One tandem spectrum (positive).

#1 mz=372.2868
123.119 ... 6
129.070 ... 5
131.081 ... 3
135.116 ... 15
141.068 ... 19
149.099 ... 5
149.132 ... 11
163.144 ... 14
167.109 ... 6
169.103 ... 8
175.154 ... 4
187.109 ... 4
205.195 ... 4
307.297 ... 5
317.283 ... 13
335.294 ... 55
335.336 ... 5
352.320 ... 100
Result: Fragments with one fitting formula: 163.144 C7H19N2O2+, 149.132 C11H17+, 135.116 C10H15+. tR 2.1 min.

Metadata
Organism: Homo sapiens
Material: plasma
Data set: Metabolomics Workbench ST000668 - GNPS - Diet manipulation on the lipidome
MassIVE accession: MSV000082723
